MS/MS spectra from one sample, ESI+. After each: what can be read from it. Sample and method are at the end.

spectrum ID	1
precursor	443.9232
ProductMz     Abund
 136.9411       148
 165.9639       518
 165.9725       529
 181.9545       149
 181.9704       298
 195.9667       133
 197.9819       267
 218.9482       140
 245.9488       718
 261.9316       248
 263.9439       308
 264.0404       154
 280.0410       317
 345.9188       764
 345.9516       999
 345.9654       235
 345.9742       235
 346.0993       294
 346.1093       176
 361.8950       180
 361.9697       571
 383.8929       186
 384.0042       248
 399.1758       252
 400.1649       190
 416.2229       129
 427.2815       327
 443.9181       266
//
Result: Likely inorganic or metal-containing ion. (p = 0.65). Retention 28 s.

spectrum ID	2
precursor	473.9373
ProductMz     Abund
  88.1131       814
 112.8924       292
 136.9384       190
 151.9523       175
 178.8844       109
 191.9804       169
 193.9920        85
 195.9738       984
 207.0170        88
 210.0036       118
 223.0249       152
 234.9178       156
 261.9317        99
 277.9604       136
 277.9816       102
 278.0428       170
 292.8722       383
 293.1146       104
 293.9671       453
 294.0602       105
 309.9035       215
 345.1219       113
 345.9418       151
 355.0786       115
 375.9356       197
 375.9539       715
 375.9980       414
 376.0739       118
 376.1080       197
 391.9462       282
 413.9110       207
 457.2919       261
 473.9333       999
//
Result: Likely inorganic or metal-containing ion. (p = 0.65). Retention 28 s.

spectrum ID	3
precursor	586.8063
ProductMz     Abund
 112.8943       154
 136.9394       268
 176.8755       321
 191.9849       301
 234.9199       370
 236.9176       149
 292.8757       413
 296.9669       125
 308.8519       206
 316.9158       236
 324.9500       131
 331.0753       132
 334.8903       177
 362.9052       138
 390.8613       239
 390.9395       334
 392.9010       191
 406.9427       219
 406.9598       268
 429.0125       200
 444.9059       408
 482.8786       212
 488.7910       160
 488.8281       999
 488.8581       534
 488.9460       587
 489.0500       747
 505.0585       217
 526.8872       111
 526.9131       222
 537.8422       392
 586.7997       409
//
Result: Likely inorganic or metal-containing ion. (p = 0.65). Retention 28 s.

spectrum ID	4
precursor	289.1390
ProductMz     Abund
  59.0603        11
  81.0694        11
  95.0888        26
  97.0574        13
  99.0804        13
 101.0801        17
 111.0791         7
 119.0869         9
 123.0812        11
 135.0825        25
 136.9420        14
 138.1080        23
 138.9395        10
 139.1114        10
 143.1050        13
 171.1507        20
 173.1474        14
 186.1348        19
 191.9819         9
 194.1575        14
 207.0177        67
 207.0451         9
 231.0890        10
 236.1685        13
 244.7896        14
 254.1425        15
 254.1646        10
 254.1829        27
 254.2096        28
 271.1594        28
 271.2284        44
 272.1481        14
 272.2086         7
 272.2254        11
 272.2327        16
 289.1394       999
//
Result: Fragments with one fitting formula: 123.0812 C8H11O+, 81.0694 C6H9+, 59.0603 C2H7N2+. No confident formula. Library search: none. Retention 30 s.

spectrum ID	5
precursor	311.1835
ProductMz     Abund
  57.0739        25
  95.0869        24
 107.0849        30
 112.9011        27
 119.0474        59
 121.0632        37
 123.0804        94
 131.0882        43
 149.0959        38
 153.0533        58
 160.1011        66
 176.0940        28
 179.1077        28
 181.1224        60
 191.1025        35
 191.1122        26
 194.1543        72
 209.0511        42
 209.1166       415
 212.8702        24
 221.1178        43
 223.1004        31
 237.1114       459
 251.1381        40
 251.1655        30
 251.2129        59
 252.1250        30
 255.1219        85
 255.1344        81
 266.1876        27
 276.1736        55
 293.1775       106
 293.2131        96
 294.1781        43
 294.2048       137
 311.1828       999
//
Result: Precursor loses C4H8 to 255.1219. Fragments with one fitting formula: 107.0849 C8H11+. No confident formula. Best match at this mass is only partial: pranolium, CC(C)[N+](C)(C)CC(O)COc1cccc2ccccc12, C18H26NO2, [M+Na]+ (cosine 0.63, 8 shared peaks). Retention 32 s.

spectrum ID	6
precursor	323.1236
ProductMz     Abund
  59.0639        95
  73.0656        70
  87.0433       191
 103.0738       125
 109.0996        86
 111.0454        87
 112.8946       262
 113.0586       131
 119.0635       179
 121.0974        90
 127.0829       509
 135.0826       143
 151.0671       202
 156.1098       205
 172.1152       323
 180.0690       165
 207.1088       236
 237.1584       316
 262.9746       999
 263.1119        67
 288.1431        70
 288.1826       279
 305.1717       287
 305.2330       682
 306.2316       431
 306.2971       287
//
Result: Fragments with one fitting formula: 87.0433 C4H7O2+, 73.0656 C4H9O+. No confident formula. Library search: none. Retention 33 s.

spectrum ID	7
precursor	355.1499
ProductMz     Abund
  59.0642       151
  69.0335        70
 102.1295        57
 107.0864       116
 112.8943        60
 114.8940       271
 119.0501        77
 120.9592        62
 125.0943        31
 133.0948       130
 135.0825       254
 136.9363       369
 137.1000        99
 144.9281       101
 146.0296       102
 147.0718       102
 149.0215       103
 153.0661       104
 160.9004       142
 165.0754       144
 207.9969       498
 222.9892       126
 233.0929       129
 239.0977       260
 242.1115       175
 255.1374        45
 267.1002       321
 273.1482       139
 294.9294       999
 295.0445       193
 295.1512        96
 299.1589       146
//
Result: Fragments with one fitting formula: 107.0864 C8H11+, 69.0335 C4H5O+. No confident formula. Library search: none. Retention 33 s.

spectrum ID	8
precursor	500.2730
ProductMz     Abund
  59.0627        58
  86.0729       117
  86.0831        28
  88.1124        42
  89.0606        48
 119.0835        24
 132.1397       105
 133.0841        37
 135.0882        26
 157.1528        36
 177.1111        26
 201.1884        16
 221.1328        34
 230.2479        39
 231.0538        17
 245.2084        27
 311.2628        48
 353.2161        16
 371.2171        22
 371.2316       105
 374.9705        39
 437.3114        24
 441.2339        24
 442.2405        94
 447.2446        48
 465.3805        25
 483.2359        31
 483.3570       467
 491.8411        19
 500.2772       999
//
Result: Precursor loses C5H7NO3 to 371.2316. Fragments with one fitting formula: 88.1124 C5H14N+. No confident formula. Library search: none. Retention 48 s.

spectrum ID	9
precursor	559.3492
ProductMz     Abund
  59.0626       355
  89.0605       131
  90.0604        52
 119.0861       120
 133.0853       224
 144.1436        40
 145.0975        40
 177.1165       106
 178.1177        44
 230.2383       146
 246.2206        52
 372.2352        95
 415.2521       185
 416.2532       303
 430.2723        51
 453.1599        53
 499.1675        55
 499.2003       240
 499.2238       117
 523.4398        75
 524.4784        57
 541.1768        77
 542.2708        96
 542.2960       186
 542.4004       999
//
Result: Fragments with one fitting formula: 119.0861 C9H11+, 89.0605 C4H9O2+. No confident formula. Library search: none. Retention 53 s.

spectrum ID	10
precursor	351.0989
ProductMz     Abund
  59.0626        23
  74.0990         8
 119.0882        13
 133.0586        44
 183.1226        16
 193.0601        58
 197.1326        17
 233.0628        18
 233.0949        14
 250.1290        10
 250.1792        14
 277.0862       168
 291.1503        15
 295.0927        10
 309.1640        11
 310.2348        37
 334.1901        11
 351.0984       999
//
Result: Tentative composition C19H20KO4+. This ion alone may not settle the call. Retention 60 s.

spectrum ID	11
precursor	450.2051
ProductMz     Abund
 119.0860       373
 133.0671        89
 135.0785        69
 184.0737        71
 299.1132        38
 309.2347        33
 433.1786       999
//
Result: Precursor loses NH3 to 433.1786. Fragments with one fitting formula: 119.0860 C9H11+. No confident formula. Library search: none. Retention 61 s.

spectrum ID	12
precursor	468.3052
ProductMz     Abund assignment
 104.1087        32
 124.9978        11
 133.0699        12
 133.0865        10
 184.0726       287 C5H15NO4P+
 195.1207        11
 213.1839        12 C13H25O2+
 239.1495        15
 257.2597        12
 283.1800        53
 285.2389        10
 317.0998        22
 395.0872        13
 408.1640        19
 427.1371        36
 433.3501        36
 450.2970        77 C22H45NO6P+
 451.1751        16
 451.3634        58
 459.3490         9
 468.3081       999 C22H47NO7P+ precursor
//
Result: Ion formula C22H47NO7P+; adduct and structure open. Likely class: Glycerophospholipids. This scan alone may not settle the call. (p = 0.93). Retention 61 s.

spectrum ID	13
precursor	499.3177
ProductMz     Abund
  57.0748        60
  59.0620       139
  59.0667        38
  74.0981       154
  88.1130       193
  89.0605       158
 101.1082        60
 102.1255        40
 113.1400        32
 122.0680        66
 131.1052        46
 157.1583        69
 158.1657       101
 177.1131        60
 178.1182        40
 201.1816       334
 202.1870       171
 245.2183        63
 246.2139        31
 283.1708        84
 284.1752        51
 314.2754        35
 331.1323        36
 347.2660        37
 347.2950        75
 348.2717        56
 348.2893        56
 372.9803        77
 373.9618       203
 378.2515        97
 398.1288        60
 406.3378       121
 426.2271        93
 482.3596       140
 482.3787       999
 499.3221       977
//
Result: Fragments with one fitting formula: 158.1657 C8H20N3+, 89.0605 C4H9O2+. No confident formula. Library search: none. Retention 63 s.

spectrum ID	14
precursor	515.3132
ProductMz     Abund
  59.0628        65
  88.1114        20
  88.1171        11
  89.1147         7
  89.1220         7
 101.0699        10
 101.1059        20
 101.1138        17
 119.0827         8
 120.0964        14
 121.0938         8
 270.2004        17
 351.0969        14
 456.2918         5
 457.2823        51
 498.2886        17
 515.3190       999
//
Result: Precursor loses NH3 to 498.2886. Fragments with one fitting formula: 88.1114 C5H14N+. No confident formula. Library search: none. Retention 63 s.

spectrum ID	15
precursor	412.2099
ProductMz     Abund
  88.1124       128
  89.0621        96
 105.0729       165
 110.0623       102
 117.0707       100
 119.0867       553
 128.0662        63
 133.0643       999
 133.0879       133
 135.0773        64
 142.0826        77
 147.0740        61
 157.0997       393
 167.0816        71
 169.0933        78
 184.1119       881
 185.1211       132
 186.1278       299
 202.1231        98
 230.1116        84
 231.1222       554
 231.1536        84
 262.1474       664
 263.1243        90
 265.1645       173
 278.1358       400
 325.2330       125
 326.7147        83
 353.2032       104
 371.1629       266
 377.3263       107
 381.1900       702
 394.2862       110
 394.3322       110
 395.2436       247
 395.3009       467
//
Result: Fragments with one fitting formula: 117.0707 C9H9+, 88.1124 C5H14N+. No confident formula. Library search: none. Retention 71 s.

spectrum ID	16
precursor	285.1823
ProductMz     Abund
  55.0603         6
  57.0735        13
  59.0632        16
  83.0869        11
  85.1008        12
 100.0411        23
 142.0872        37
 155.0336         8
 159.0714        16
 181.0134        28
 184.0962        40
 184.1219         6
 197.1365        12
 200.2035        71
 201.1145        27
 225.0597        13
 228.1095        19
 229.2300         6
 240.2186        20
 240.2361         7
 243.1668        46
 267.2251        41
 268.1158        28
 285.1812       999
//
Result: Tentative composition C14H30KO3+. This ion alone may not settle the call. Retention 75 s.

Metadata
Species: Homo sapiens
This injection: treatment: BSA-oleic acid; genotype: scrambled control; strain: HuH-7_Lok; time: 24 hours; method: positive mode QTOF; medium: delipidated serum DMEM; material: cells; dose: 200 uM
Project: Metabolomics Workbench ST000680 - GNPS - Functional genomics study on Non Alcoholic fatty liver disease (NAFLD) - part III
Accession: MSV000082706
